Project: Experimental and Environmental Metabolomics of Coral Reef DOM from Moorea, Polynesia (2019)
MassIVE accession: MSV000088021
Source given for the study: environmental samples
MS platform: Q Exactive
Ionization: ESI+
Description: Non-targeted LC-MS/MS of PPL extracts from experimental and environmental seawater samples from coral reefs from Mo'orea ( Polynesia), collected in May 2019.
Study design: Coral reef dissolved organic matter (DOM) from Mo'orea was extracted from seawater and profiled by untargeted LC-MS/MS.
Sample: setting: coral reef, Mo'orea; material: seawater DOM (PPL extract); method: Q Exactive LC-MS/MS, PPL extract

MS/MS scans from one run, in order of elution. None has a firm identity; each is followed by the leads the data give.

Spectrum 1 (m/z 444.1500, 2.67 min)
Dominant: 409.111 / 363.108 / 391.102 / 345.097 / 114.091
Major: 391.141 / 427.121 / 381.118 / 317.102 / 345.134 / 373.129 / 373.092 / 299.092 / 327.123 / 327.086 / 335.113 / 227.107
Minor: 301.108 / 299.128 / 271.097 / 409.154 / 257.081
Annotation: Ion formula C19H26NO11+; adduct and structure open.

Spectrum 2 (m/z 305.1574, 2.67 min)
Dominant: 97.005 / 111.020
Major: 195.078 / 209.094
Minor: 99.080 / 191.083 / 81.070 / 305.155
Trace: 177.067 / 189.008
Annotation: Tentatively Hexaethylene glycol, OCCOCCOCCOCCOCCOCCO (C12H26O7, [M+Na]+). This ion alone may not settle the call.

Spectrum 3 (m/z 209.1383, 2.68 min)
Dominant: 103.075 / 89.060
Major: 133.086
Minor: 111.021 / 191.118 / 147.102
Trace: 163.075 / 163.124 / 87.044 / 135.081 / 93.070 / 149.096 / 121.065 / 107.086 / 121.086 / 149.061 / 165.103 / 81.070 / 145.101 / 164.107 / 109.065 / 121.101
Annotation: Likely COCCOCCOCCOCCO (C9H20O5, [M+H]+).
Chance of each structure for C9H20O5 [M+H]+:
  COCCOCCOCCOCCO 0.81
  none of these 0.19

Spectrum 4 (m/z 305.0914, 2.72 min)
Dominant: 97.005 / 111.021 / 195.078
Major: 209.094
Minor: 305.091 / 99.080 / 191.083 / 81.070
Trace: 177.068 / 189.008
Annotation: Tentative composition C9H23O7P2+.

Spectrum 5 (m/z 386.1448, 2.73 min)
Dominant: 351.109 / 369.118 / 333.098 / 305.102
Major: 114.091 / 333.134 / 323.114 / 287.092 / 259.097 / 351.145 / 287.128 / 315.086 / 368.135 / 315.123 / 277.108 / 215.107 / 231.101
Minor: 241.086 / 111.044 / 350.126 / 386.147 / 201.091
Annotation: Mass differences fit NH3 to 369.118, H2O to 368.135, H2O + NH3 to 351.109. Ion formula C17H24NO9+; adduct and structure open.

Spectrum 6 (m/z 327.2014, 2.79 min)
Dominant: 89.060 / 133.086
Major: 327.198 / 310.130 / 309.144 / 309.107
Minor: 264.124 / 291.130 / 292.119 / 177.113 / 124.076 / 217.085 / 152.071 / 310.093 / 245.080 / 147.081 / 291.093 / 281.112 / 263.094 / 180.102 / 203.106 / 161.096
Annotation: Tentatively heptaethylene glycol, OCCOCCOCCOCCOCCOCCOCCO (C14H30O8, [M+H]+). A better scan would help confirm this.
Chance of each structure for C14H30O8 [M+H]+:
  heptaethylene glycol, OCCOCCOCCOCCOCCOCCOCCO 0.58
  none of these 0.42

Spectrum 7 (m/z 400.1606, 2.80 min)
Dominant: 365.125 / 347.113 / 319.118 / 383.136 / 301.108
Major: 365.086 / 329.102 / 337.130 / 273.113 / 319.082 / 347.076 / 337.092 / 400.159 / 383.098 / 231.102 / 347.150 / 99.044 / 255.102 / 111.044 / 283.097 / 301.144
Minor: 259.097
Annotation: Mass differences fit H2O + NH3 to 365.125. C18H26NO9+; most likely C18H22O9 as [M+NH4]+. No structure assigned.

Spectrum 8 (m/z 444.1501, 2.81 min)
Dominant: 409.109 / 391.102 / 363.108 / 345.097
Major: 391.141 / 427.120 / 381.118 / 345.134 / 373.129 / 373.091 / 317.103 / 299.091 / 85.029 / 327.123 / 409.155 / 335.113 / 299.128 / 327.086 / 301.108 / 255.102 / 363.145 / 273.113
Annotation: Peaks explained: 391.102 C19H19O9+, 381.118 C18H21O9+, 363.108 C18H19O8+, 345.097 C18H17O7+. C19H26NO11+; most likely C19H22O11 as [M+NH4]+. No structure assigned.

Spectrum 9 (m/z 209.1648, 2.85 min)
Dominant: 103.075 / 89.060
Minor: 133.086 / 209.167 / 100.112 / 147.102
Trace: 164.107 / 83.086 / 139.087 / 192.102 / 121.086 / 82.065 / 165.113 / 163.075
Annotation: Ion formula C12H21N2O+; adduct and structure open. A better scan would help confirm this. Much of the strong signal is not assigned to this ion.

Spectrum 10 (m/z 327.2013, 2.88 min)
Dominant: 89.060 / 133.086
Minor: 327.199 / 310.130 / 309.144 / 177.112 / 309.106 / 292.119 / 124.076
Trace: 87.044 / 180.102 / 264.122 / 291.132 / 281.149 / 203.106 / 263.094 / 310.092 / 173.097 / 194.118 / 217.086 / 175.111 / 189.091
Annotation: [M+H]+ of C14H30O8; a weak lead is heptaethylene glycol, OCCOCCOCCOCCOCCOCCOCCO or something close to it.
Chance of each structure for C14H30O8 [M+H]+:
  heptaethylene glycol, OCCOCCOCCOCCOCCOCCOCCO 0.14
  none of these 0.86

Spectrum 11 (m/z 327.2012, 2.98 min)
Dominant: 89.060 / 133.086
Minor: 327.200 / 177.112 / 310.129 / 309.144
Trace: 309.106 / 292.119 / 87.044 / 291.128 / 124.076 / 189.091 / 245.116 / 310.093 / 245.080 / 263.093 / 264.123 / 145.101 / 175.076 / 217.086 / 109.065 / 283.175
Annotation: [M+H]+ of C14H30O8; a weak lead is heptaethylene glycol, OCCOCCOCCOCCOCCOCCOCCO or something close to it.
Chance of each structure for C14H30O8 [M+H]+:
  heptaethylene glycol, OCCOCCOCCOCCOCCOCCOCCO 0.14
  none of these 0.86

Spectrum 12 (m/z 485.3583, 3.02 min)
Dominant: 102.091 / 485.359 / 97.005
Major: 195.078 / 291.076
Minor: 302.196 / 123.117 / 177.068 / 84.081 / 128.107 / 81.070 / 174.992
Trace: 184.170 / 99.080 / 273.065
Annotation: Tentative composition C26H49N2O6+.

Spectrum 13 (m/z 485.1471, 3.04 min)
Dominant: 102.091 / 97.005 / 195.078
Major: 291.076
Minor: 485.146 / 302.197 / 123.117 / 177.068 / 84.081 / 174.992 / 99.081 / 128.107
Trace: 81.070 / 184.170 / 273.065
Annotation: Low-mass fragments fit 128.107 C7H14NO+, 123.117 C9H15+, 102.091 C5H12NO+, 99.081 C6H11O+, 84.081 C5H10N+.

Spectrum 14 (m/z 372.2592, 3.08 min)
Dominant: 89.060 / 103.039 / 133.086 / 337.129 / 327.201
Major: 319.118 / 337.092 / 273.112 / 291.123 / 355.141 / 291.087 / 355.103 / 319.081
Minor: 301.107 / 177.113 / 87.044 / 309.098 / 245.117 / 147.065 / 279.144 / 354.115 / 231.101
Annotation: Mass differences fit C2H7N to 327.201. Fragment formulas: 327.201 C14H31O8+, 177.113 C8H17O4+, 133.086 C6H13O3+, 103.039 C4H7O3+, 89.060 C4H9O2+, 87.044 C4H7O2+. C16H38NO8+; most likely C16H34O8 as [M+NH4]+. No structure assigned. Much of the strong signal is not assigned to this ion.

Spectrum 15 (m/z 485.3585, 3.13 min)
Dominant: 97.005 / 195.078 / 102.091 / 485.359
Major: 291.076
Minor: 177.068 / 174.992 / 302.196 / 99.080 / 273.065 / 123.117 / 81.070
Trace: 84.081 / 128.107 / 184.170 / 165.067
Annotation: Peaks explained: 302.196 C15H28NO5+, 102.091 C5H12NO+. Tentative composition C26H49N2O6+.

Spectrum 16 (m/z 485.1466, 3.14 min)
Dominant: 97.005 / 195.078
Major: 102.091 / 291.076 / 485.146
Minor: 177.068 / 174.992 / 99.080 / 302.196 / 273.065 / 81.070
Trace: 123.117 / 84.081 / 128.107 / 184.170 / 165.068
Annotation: Low-mass fragments fit 102.091 C5H12NO+, 99.080 C6H11O+, 81.070 C6H9+.

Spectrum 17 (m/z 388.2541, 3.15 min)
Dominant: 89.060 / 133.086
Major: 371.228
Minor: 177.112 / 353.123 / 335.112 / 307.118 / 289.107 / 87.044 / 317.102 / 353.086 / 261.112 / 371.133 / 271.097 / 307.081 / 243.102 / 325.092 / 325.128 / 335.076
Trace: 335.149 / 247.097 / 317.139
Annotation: Mass differences fit NH3 to 371.228. Likely Octaethylene glycol, OCCOCCOCCOCCOCCOCCOCCOCCO (C16H34O9, [M+NH4]+).
Chance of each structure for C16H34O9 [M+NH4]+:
  Octaethylene glycol, OCCOCCOCCOCCOCCOCCOCCOCCO 0.83
  none of these 0.17

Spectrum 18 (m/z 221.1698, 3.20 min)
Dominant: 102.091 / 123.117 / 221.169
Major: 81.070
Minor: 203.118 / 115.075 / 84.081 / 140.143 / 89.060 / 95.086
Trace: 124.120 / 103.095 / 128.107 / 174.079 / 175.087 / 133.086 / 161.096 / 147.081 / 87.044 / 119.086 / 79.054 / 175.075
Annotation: Low-mass fragments fit 102.091 C5H12NO+.

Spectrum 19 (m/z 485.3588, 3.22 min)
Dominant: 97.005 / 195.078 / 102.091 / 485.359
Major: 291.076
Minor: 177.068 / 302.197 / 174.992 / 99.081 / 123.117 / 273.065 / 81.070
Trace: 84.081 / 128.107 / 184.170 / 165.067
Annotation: Tentative composition C26H49N2O6+.

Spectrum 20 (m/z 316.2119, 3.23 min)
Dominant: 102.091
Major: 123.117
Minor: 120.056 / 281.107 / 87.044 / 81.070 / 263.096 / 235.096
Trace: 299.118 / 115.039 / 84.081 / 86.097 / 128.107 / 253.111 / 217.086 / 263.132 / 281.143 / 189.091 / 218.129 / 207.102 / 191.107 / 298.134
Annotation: Main product ions: 123.117 C9H15+, 115.039 C5H7O3+, 102.091 C5H12NO+, 87.044 C4H7O2+, 84.081 C5H10N+, 81.070 C6H9+. C16H30NO5+; most likely C16H29NO5 as [M+H]+. No structure assigned.

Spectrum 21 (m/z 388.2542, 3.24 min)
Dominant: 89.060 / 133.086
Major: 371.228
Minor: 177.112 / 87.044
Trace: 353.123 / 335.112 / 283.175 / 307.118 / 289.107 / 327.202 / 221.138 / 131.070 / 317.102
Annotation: Mass differences fit NH3 to 371.228. Fragment formulas: 371.228 C16H35O9+, 133.086 C6H13O3+, 89.060 C4H9O2+. Likely Octaethylene glycol, OCCOCCOCCOCCOCCOCCOCCOCCO (C16H34O9, [M+NH4]+).
Chance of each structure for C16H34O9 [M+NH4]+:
  Octaethylene glycol, OCCOCCOCCOCCOCCOCCOCCOCCO 0.89
  none of these 0.11

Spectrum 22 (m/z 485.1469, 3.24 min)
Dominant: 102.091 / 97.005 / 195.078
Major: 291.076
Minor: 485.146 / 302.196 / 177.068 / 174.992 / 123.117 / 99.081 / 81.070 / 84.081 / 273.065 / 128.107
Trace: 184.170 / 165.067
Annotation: Low-mass fragments fit 128.107 C7H14NO+, 123.117 C9H15+, 102.091 C5H12NO+, 99.081 C6H11O+, 84.081 C5H10N+, 81.070 C6H9+.
